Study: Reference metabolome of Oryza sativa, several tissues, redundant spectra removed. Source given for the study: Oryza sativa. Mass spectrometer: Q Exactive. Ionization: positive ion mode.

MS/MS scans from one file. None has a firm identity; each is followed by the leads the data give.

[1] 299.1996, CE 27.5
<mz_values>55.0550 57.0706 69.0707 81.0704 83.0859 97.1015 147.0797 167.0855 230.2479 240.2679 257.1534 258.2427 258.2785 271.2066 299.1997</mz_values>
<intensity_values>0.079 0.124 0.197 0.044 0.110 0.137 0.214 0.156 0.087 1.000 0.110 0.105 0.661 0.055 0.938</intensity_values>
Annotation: Ion formula probably C20H27O2+.

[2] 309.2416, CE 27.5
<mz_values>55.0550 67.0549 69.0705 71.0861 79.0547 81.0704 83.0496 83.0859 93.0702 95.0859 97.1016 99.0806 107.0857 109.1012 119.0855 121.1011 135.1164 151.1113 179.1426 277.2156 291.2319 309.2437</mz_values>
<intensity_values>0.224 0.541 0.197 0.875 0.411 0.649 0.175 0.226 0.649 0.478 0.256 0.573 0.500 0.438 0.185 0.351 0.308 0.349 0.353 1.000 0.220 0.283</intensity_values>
<ann>"C4H7+" "C5H7+" "C5H9+" "C5H11+" "C6H7+" "C6H9+" "C5H7O+" "C6H11+" "C7H9+" "C7H11+" "C7H13+" "C6H11O+" "C8H11+" "C8H13+" "C9H11+ loss of C10H22O3" "C9H13+ loss of C10H20O3" "C10H15+ loss of C9H18O3" "C10H15O+ loss of C9H18O2" "C12H19O+ loss of C7H14O2" "C18H29O2+ loss of CH4O" "C19H31O2+ loss of H2O" "C19H33O3+ (precursor)"</ann>
Annotation: Tentatively the lipid FA 18:3;O methyl ester (C19H32O3, [M+H]+). (p = 0.64)

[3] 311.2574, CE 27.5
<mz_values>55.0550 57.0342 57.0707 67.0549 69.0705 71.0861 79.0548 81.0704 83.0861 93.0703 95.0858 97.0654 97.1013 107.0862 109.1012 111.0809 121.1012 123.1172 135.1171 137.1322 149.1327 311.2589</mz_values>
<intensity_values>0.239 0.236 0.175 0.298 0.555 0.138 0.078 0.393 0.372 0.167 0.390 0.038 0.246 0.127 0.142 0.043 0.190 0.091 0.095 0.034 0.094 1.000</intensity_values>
<ann>"C4H7+" "C3H5O+" "C4H9+" "C5H7+" "C5H9+" "C5H11+" "C6H7+" "C6H9+" "C6H11+" "C7H9+" "C7H11+" "C6H9O+" "C7H13+" "C8H11+" "C8H13+" "C7H11O+" "C9H13+ loss of C10H22O3" "C9H15+ loss of C10H20O3" "C10H15+ loss of C9H20O3" "C10H17+ loss of C9H18O3" "C11H17+ loss of C8H18O3" "C19H35O3+ (precursor)"</ann>
Annotation: Tentatively the lipid MG 16:1 (C19H36O4, [M+H-H2O]+). (p = 0.53)

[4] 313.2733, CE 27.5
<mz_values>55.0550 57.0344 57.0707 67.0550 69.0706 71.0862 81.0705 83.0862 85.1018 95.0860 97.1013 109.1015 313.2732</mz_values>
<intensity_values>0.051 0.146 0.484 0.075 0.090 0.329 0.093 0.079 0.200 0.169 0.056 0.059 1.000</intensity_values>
<ann>"C4H7+" "C3H5O+" "C4H9+" "C5H7+" "C5H9+" "C5H11+" "C6H9+" "C6H11+" "C6H13+" "C7H11+" "C7H13+" "C8H13+" "C19H37O3+ (precursor)"</ann>
Annotation: Probably MG 16:0, C19H38O4, as [M+H-H2O]+. (p = 0.84)

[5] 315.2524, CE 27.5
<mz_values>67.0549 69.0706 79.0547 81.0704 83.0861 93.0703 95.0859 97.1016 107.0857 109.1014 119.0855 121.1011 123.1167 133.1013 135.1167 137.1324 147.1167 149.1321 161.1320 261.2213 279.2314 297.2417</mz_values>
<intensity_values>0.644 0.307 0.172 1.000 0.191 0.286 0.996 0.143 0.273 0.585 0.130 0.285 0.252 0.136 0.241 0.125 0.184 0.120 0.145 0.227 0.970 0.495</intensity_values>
<ann>"C5H7+" "C5H9+" "C6H7+" "C6H9+" "C6H11+" "C7H9+" "C7H11+" "C7H13+" "C8H11+" "C8H13+" "C9H11+ loss of C9H24O4" "C9H13+ loss of C9H22O4" "C9H15+ loss of C9H20O4" "C10H13+ loss of C8H22O4" "C10H15+ loss of C8H20O4" "C10H17+ loss of C8H18O4" "C11H15+ loss of C7H20O4" "C11H17+ loss of C7H18O4" "C12H17+ loss of C6H18O4" "C18H29O+ loss of 3 H2O" "C18H31O2+ loss of 2 H2O" "C18H33O3+ loss of H2O"</ann>
Annotation: Tentatively the lipid FA 18:1;O2 (C18H34O4, [M+H]+). (p = 0.54)

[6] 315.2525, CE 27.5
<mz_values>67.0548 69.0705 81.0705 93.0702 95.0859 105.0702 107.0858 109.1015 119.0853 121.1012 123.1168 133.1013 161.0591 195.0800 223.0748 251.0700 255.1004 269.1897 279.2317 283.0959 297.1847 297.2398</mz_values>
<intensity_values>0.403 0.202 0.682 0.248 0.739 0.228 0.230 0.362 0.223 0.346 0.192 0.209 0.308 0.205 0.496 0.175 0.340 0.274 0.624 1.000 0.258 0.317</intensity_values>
<ann>"C5H7+" "C5H9+" "C6H9+" "C7H9+" "C7H11+" "C8H9+" "C8H11+" "C8H13+" "C9H11+ loss of C9H24O4" "C9H13+ loss of C9H22O4" "C9H15+ loss of C9H20O4" "C10H13+ loss of C8H22O4" "" "" "" "" "" "" "C18H31O2+ loss of 2 H2O" "" "" ""</ann>
Annotation: The ion is C18H35O4+. (p = 1.00)

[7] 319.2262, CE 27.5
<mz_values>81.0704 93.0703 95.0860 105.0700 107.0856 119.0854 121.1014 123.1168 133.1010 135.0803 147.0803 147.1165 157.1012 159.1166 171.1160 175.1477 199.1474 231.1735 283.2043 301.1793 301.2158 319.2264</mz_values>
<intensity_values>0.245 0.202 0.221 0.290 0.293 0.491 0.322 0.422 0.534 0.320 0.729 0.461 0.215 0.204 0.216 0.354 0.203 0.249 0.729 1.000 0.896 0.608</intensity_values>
<ann>"C6H9+" "C7H9+" "C7H11+" "C8H9+" "C8H11+" "C9H11+" "C9H13+ loss of C11H18O3" "C9H15+ loss of C11H16O3" "C10H13+ loss of C10H18O3" "C9H11O+ loss of C11H20O2" "C10H11O+ loss of C10H20O2" "C11H15+ loss of C9H16O3" "C12H13+ loss of C8H18O3" "C12H15+ loss of C8H16O3" "C13H15+ loss of C7H16O3" "C13H19+ loss of C7H12O3" "C15H19+ loss of C5H12O3" "" "" "" "C20H29O2+ loss of H2O" "C20H31O3+ (precursor)"</ann>
Annotation: The ion is C20H31O3+. (p = 0.99)

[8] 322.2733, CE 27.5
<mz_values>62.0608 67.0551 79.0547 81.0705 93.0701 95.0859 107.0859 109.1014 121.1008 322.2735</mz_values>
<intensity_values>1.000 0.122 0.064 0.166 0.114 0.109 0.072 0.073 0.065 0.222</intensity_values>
<ann>"C2H8NO+" "C5H7+" "C6H7+" "C6H9+" "C7H9+" "C7H11+" "C8H11+" "C8H13+" "C9H13+" "C20H36NO2+ (precursor)"</ann>
Annotation: Tentatively the lipid NAE 18:3 (C20H35NO2, [M+H]+). (p = 0.96)
